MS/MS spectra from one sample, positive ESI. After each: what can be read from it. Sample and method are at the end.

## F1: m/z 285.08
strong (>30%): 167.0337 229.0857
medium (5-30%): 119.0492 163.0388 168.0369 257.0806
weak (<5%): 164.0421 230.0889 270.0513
Likely calcium adduct ion: CaC15H17O3+. Estimated probability 0.52. It comes off at 251 s.

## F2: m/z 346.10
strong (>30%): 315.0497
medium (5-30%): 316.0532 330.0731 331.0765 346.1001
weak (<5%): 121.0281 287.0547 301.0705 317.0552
C18H17O7+; most likely C18H16O7 as [M+H]+. No structure assigned. Likely class: Flavonoids. What was isolated is the M+1 isotope of that ion. Estimated probability 0.89. It comes off at 249 s.

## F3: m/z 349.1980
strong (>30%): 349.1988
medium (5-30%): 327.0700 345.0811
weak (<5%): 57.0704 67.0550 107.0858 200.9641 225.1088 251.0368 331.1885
Small ions: 107.0858 C8H11+, 57.0704 C4H9+. Formula: undetermined. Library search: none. It comes off at 249 s.

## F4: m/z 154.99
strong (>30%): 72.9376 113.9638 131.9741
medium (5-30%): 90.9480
Likely inorganic or metal-containing ion. Estimated probability 0.80. It comes off at 245 s.

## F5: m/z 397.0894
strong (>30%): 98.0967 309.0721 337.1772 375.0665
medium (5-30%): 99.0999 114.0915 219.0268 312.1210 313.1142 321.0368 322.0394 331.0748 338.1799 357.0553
Small ions: 114.0915 C6H12NO+, 98.0967 C6H12N+. Formula: undetermined. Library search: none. It comes off at 247 s.

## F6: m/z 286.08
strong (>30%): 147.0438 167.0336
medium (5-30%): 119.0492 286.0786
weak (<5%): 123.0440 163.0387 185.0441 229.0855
Formula: undetermined. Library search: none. It comes off at 252 s.

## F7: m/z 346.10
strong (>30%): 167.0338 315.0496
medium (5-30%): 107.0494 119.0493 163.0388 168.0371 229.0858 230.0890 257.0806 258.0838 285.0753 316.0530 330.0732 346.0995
C18H17O7+; most likely C18H16O7 as [M+H]+. No structure assigned. Likely class: Flavonoids. What was isolated is the M+1 isotope of that ion. Estimated probability 0.93. It comes off at 253 s.

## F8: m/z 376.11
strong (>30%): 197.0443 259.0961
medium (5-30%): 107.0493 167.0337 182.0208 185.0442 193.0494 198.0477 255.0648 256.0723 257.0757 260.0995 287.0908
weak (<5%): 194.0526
C19H19O8+; most likely C19H18O8 as [M+H]+. No structure assigned. What was isolated is the M+1 isotope of that ion. Estimated probability 0.81. It comes off at 246 s.

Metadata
Sample origin: Euphorbiaceae
MS platform: Q-Exactive Plus
Preparation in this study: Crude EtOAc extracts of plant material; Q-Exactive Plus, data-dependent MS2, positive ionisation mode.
Extract: ethyl acetate
Material: plant crude extract
Method: Q-Exactive Plus, ddMS2, positive mode
Setting: New Caledonia
Data set: New Caledonian Euphorbiaceae part1
Keywords: euphorbiaceae, new-caledonia
